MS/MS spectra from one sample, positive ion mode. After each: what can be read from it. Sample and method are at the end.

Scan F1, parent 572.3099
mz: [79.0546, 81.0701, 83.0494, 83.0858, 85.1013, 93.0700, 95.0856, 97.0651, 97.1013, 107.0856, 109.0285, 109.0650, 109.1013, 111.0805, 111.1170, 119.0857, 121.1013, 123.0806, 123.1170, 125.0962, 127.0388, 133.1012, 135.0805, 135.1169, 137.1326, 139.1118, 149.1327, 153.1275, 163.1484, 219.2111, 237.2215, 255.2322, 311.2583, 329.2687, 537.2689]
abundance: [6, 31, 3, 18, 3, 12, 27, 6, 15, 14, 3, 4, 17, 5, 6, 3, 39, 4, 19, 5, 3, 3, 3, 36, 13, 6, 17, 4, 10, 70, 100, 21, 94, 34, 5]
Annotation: Fragment formulas: 311.2583 C19H35O3+, 237.2215 C16H29O+, 219.2111 C16H27+. Likely the lipid SQMG 16:1 (C25H46O11S, [M+NH4]+). Confidence 0.79. Retention time: 10.4 min.

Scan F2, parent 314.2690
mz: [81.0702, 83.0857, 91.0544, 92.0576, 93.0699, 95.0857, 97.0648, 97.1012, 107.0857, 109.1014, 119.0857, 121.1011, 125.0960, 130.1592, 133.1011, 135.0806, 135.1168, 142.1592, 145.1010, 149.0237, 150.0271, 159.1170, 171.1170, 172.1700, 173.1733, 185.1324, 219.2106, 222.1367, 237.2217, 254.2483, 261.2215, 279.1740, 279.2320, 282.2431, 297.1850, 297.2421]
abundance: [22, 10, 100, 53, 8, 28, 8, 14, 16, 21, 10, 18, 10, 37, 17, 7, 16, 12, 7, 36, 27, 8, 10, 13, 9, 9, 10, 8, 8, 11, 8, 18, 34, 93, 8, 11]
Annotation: Precursor loses NH3 to 297.2421, CH4O to 282.2431, H2O + NH3 to 279.2320, C2H4O2 to 254.2483. Fragment formulas: 282.2431 C17H32NO2+, 91.0544 C7H7+. Ion C18H36NO3+, likely [M+H]+ of C18H35NO3; structure open. Confidence 0.90. Retention time: 10.4 min.

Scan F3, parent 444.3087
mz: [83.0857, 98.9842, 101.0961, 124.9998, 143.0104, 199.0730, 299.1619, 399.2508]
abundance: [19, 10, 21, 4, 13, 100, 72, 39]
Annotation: Precursor loses C2H7N to 399.2508. Fragments: 399.2508 C18H40O7P+, 299.1619 C12H28O6P+, 199.0730 C6H16O5P+, 143.0104 C2H8O5P+, 101.0961 C6H13O+, 83.0857 C6H11+. Ion C20H47NO7P+, likely [M+NH4]+ of C20H43O7P; structure open. Confidence 0.85. Retention time: 10.3 min.
Possible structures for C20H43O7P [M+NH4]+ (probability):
CCCCCCOCCOP(=O)(OCCOCCCC)OCCOCCCC (in silico) 0.10
none of these 0.90

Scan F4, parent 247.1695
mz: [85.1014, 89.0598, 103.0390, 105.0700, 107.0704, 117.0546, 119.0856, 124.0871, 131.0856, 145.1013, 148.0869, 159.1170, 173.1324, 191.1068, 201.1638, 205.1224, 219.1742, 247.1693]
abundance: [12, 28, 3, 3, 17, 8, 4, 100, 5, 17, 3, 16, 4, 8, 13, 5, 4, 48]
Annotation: Precursor loses CH2O2 to 201.1638. Fragments: 201.1638 C15H21+, 191.1068 C12H15O2+, 159.1170 C12H15+, 145.1013 C11H13+, 131.0856 C10H11+, 85.1014 C6H13+. The ion is C16H23O2+. Retention time: 10.3 min.

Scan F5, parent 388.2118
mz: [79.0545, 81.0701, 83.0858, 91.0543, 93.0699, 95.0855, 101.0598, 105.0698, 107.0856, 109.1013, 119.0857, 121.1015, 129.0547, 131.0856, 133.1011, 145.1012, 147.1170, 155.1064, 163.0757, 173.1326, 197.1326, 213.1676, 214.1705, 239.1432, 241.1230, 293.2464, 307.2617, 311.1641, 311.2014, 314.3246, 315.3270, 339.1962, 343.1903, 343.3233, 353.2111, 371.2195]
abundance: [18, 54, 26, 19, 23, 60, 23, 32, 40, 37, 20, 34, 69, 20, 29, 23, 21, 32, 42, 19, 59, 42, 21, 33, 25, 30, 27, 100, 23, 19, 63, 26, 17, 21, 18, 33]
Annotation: Precursor loses CH3NO to 343.1903. Fragment formulas: 311.1641 C20H23O3+, 197.1326 C15H17+, 163.0757 C10H11O2+, 129.0547 C6H9O3+, 95.0855 C7H11+, 81.0701 C6H9+. Ion C22H30NO5+, likely [M+NH4]+ of C22H26O5; structure open. Confidence 0.80. Retention time: 10.4 min.

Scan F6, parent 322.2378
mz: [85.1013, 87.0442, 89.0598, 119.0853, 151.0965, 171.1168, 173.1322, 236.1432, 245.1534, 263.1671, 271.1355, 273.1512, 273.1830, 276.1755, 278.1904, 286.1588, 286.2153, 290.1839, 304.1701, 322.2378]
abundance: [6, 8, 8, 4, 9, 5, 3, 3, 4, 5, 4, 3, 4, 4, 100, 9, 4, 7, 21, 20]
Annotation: Fragment formulas: 171.1168 C13H15+, 87.0442 C4H7O2+, 85.1013 C6H13+. Ion C19H32NO3+, likely [M+NH4]+ of C19H28O3; structure open. Much of the strong signal is not assigned to this ion. Retention time: 10.3 min.

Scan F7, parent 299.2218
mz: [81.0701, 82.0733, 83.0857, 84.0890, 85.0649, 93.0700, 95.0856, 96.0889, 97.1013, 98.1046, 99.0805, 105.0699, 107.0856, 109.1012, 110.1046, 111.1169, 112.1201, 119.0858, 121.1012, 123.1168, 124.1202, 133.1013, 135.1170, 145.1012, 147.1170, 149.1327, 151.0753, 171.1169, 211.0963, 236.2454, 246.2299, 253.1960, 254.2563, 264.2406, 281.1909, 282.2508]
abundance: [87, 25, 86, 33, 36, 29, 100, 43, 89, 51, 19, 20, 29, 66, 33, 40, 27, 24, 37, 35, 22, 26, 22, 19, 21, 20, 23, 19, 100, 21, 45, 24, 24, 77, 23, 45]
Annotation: Assigned ions: 97.1013 C7H13+, 95.0856 C7H11+, 83.0857 C6H11+, 81.0701 C6H9+. Tentative composition C17H31O4+. Confidence 0.57. Retention time: 10.3 min.

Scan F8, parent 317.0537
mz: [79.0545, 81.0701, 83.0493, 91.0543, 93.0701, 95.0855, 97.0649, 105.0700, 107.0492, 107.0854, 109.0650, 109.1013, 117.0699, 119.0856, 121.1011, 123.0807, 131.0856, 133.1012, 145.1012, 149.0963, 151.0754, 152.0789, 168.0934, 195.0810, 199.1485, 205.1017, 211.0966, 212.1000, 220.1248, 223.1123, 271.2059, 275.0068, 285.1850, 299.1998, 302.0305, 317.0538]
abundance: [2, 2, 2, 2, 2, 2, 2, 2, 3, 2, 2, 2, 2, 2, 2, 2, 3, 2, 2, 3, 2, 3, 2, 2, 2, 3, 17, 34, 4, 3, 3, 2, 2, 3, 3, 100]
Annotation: Fragments with one fitting formula: 151.0754 C9H11O2+, 107.0854 C8H11+, 107.0492 C7H7O+, 105.0700 C8H9+, 91.0543 C7H7+. No confident formula. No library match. Retention time: 10.3 min.

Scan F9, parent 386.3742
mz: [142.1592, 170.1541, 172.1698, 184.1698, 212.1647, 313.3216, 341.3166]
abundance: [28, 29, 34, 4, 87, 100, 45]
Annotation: Precursor loses C2H7N to 341.3166. Peaks explained: 341.3166 C20H41N2O2+, 313.3216 C19H41N2O+, 212.1647 C12H22NO2+, 172.1698 C10H22NO+. Tentative composition C22H48N3O2+. Confidence 0.85. Retention time: 10.4 min.

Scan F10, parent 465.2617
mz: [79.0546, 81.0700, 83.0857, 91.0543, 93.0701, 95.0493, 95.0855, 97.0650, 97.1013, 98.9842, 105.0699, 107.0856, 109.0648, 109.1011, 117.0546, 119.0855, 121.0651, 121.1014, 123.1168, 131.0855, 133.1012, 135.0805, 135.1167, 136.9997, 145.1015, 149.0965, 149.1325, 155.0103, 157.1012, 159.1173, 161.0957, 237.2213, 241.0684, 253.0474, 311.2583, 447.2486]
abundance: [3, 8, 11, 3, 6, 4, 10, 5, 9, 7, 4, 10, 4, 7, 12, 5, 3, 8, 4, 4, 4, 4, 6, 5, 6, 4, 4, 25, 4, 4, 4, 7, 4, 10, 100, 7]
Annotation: Peaks explained: 311.2583 C19H35O3+, 253.0474 C8H14O7P+, 155.0103 C3H8O5P+, 117.0546 C5H9O3+, 95.0855 C7H11+, 83.0857 C6H11+. Tentative composition C22H42O8P+. Confidence 0.81. Retention time: 10.2 min.

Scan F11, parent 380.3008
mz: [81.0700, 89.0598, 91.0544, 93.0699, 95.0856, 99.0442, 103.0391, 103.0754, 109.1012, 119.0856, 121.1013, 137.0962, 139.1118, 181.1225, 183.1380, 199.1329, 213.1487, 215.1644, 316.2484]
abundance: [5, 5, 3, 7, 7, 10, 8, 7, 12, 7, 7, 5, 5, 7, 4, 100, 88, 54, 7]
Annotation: Main product ions: 199.1329 C11H19O3+, 119.0856 C9H11+, 109.1012 C8H13+, 103.0754 C5H11O2+, 103.0391 C4H7O3+, 99.0442 C5H7O2+. Ion C19H42NO6+, likely [M+NH4]+ of C19H38O6; structure open. Much of the strong signal is not assigned to this ion. Retention time: 10.4 min.

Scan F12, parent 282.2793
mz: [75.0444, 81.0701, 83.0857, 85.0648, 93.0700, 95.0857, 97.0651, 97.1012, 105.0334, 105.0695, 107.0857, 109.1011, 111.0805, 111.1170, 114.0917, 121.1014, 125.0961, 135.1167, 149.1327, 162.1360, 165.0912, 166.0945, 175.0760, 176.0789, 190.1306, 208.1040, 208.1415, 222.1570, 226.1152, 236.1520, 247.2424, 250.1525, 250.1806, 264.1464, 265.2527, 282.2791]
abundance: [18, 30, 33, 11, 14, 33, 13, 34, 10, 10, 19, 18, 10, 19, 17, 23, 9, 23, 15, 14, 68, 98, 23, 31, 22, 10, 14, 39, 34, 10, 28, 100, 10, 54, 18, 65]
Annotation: Precursor loses NH3 to 265.2527, H2O + NH3 to 247.2424. Main product ions: 97.1012 C7H13+, 95.0857 C7H11+, 83.0857 C6H11+. The ion is C18H36NO+. Retention time: 10.2 min.

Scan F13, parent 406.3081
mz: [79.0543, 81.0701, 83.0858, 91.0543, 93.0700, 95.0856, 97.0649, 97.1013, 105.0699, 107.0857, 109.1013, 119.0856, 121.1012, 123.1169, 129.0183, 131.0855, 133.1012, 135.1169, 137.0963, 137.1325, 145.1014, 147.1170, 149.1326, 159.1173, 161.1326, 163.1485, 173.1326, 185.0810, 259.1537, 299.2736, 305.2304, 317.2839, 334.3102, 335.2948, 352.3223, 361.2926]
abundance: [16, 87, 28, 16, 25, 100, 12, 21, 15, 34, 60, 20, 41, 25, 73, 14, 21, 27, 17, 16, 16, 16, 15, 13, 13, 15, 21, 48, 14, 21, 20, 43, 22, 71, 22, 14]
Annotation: Fragments with one fitting formula: 129.0183 C5H5O4+, 121.1012 C9H13+, 109.1013 C8H13+, 95.0856 C7H11+, 81.0701 C6H9+. Tentative formulas, best first: C21H45NO4P+ (score 0.49, explains 92%). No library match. Retention time: 10.4 min.

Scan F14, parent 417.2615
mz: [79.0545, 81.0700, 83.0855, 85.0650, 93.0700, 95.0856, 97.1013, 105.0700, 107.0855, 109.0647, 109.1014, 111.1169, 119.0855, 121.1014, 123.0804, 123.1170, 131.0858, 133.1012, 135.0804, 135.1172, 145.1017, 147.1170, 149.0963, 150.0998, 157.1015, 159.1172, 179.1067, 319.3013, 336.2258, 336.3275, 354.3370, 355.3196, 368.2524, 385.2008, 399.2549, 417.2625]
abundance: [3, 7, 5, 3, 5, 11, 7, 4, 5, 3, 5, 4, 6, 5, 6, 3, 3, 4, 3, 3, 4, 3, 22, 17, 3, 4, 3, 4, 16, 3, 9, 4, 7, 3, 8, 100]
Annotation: Fragments: 149.0963 C10H13O+, 123.0804 C8H11O+, 119.0855 C9H11+, 97.1013 C7H13+, 95.0856 C7H11+, 81.0700 C6H9+. Tentative composition C23H38NaO5+. Confidence 0.56. Retention time: 10.4 min.

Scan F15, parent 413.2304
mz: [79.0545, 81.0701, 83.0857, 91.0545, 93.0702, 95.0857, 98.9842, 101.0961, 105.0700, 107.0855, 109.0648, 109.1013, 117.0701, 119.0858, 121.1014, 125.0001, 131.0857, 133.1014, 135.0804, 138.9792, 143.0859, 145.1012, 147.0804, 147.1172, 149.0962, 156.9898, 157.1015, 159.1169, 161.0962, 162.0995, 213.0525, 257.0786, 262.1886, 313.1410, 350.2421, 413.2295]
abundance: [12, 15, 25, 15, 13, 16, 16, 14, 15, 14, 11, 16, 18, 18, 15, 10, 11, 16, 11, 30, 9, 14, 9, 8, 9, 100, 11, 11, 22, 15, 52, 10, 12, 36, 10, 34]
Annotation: Assigned ions: 213.0525 C6H14O6P+, 156.9898 C2H6O6P+. Tentative composition C18H38O8P+. Confidence 0.53. Retention time: 10.3 min.

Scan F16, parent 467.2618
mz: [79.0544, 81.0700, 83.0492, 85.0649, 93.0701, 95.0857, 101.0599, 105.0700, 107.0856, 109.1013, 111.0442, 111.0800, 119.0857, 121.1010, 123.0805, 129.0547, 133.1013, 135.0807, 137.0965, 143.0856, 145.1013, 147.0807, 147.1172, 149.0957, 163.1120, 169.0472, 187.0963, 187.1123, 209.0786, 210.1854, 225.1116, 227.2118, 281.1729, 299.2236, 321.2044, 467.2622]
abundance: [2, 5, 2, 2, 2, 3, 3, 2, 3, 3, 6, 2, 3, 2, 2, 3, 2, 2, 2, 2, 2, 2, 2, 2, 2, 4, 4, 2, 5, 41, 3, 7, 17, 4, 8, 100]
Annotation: Precursor loses C6H10O4 to 321.2044. Tentative composition C23H40NaO8+. This ion alone may not settle the call. Retention time: 10.4 min.

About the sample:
Source given for the study: Ocean Environmental Samples
MS platform: Q Exactive
Method: Q Exactive
Study: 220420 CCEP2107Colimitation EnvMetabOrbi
Tags: Ocean
Accession: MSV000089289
